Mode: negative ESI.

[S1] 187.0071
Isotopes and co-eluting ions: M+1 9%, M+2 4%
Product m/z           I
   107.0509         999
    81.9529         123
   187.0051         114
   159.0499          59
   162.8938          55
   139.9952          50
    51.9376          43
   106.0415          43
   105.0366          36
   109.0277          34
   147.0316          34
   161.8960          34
Tentatively p-Cresol sulfate, Cc1ccc(OS(=O)(=O)O)cc1 (C7H8O4S, [M-H]-). A better scan would help confirm this. Retention time: 223 s. Collision energy 15.
Possible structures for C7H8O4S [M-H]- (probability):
- p-Cresol sulfate, Cc1ccc(OS(=O)(=O)O)cc1 (0.57)
- o-cresol sulfate, Cc1ccccc1OS(=O)(=O)O (0.07)
- (3-methylphenyl) hydrogen sulfate, Cc1cccc(OS(=O)(=O)O)c1 (0.03)
- none of these (0.33)
Annotated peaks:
- 107.0509: C7H7O-
- 187.0051: precursor

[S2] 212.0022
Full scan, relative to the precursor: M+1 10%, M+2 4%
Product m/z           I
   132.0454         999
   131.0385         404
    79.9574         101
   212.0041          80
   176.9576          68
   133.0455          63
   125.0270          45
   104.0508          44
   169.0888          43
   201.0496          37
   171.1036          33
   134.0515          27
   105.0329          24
Tentatively Indoxyl sulfate, O=S(=O)(O)Oc1c[nH]c2ccccc12 (C8H7NO4S, [M-H]-). Retention time: 151 s. Collision energy 15.
Possible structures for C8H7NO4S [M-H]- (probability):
- Indoxyl sulfate, O=S(=O)(O)Oc1c[nH]c2ccccc12 (0.55)
- none of these (0.45)
Annotated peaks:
- 104.0508: C7H6N-
- 132.0454: C8H6NO-
- 212.0041: precursor

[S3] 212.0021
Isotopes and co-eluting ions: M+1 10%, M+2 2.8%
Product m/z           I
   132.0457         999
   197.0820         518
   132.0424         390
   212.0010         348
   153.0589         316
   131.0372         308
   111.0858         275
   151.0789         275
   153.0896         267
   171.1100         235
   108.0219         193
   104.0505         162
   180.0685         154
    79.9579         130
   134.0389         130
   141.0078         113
Likely formula C8H7NO4S ([M-H]-, ion C8H6NO4S-). Some main peaks are unassigned, so the spectrum may be mixed. Retention time: 159 s. Collision energy 15.

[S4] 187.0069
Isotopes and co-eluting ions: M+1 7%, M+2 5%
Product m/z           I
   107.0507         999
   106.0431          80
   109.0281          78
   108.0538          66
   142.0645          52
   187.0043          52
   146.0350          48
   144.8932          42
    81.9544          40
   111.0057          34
Likely formula C7H8O4S ([M-H]-, ion C7H7O4S-). A better scan would help confirm this. Retention time: 206 s. Collision energy 15.
Possible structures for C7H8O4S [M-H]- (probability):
- p-Cresol sulfate, Cc1ccc(OS(=O)(=O)O)cc1 (0.21)
- o-cresol sulfate, Cc1ccccc1OS(=O)(=O)O (0.05)
- none of these (0.74)
Annotated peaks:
- 107.0507: C7H7O-

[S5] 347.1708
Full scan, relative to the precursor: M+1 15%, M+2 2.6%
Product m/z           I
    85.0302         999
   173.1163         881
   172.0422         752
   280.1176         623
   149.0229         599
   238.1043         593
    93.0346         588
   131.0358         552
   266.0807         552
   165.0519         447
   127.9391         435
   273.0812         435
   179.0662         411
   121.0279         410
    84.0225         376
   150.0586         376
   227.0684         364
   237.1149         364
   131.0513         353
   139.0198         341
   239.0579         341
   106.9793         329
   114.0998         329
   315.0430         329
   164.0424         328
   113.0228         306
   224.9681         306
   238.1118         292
Tentative composition C16H27O8-. Some main peaks are unassigned, so the spectrum may be mixed. Retention time: 156 s. Collision energy 15.

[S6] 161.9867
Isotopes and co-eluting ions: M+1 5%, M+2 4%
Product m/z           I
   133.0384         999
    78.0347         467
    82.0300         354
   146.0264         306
Tentative composition C4H4NO4S-. A better scan would help confirm this. Some main peaks are unassigned, so the spectrum may be mixed. Retention time: 113 s. Collision energy 15.

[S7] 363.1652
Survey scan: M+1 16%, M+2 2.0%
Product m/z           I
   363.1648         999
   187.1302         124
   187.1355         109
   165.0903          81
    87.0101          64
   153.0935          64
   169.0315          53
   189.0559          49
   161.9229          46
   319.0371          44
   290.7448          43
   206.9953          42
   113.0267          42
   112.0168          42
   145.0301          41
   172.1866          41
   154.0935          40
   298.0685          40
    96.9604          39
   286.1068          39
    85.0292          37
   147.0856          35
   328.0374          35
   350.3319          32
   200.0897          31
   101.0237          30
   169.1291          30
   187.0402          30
Ion formula C16H27O9-; adduct and structure open. A better scan would help confirm this. Retention time: 209 s. Collision energy 15.

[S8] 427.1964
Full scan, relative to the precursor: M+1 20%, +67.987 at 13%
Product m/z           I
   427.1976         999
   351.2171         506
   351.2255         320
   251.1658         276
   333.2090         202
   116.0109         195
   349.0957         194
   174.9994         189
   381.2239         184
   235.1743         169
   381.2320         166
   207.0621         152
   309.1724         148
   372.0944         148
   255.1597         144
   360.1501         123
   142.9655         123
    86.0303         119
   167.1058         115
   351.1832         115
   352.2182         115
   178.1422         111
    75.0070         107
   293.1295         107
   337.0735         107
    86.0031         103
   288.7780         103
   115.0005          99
Tentative composition C21H31O9-. This ion alone may not settle the call. Retention time: 220 s. Collision energy 15.

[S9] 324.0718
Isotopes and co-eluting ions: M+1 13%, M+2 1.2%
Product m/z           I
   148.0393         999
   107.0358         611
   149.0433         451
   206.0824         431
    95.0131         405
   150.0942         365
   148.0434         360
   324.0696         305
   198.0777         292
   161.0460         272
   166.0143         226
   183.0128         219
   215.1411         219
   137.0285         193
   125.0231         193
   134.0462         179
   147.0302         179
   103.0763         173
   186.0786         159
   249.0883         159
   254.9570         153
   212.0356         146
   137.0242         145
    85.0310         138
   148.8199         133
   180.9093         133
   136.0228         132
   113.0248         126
Tentative composition C14H14NO8-. Retention time: 93 s. Collision energy 15.
Annotated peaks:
- 85.0310: C4H5O2-
- 95.0131: C5H3O2-
- 107.0358: C3H7O4-
- 113.0248: C5H5O3-
- 134.0462: C4H8NO4-
- 137.0242: C7H5O3-
- 147.0302: C5H7O5-
- 148.0393: C8H6NO2-
- 161.0460: C6H9O5-
- 166.0143: C7H4NO4-
- 206.0824: C11H12NO3-
- 324.0696: precursor

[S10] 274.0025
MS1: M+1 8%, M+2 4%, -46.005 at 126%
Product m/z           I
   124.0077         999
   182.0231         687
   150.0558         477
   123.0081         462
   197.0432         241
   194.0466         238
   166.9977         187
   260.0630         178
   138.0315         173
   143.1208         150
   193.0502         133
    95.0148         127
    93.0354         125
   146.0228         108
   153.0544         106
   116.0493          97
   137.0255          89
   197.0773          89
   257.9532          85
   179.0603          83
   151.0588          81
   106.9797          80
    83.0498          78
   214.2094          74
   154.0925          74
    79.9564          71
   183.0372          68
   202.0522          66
Ion formula C9H8NO7S-; adduct and structure open. Retention time: 118 s. Collision energy 15.
Annotated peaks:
- 93.0354: C6H5O-
- 95.0148: C5H3O2-
- 106.9797: C2H3O3S-
- 116.0493: C8H6N-
- 137.0255: C7H5O3-
- 150.0558: C8H8NO2-
- 194.0466: C9H8NO4-

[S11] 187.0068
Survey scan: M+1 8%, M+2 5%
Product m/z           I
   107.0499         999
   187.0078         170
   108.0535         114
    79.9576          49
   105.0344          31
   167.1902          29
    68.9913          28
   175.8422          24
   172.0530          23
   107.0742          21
[M-H]- of C7H8O4S, probably p-Cresol sulfate, Cc1ccc(OS(=O)(=O)O)cc1. A better scan would help confirm this. Retention time: 189 s. Collision energy 15.
Possible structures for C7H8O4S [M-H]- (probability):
- p-Cresol sulfate, Cc1ccc(OS(=O)(=O)O)cc1 (0.78)
- none of these (0.22)
Annotated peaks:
- 107.0499: C7H7O- from *Oc1ccc(C)cc1
- 187.0078: precursor

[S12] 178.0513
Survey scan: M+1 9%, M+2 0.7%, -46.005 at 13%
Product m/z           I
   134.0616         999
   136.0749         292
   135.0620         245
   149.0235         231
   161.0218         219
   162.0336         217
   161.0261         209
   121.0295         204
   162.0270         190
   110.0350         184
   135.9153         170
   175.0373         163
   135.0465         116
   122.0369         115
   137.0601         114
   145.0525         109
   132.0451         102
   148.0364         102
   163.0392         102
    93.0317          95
Ion formula C9H8NO3-; adduct and structure open. Retention time: 155 s. Collision energy 15.

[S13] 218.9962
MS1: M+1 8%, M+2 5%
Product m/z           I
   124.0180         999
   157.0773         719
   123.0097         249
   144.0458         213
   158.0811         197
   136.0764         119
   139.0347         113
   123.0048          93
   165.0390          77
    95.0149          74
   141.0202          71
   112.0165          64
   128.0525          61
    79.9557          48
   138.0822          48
Ion formula C7H7O6S-; adduct and structure open. A better scan would help confirm this. Some main peaks are unassigned, so the spectrum may be mixed. Retention time: 98 s. Collision energy 15.

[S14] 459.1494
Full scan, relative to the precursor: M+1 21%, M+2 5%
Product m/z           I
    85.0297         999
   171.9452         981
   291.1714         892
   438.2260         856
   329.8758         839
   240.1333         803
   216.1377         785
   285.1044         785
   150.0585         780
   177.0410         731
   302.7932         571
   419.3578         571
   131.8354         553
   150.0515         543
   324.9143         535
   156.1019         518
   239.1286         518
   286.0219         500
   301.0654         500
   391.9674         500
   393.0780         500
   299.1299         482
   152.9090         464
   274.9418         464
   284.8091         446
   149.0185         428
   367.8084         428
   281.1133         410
Tentative composition C20H27O12-. A better scan would help confirm this. Some main peaks are unassigned, so the spectrum may be mixed. Retention time: 213 s. Collision energy 15.

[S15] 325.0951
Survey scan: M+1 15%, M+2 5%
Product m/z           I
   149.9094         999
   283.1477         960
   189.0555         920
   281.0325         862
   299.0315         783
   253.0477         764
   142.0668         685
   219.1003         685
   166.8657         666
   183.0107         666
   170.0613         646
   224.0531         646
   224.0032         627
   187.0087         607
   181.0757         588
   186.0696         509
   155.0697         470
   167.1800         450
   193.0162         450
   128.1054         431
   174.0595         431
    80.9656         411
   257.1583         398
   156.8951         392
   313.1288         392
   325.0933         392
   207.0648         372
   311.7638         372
Ion formula C15H17O8-; adduct and structure open. A better scan would help confirm this. Some main peaks are unassigned, so the spectrum may be mixed. Retention time: 225 s. Collision energy 15.

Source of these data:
MS platform: Waters SYNAPT G2-S
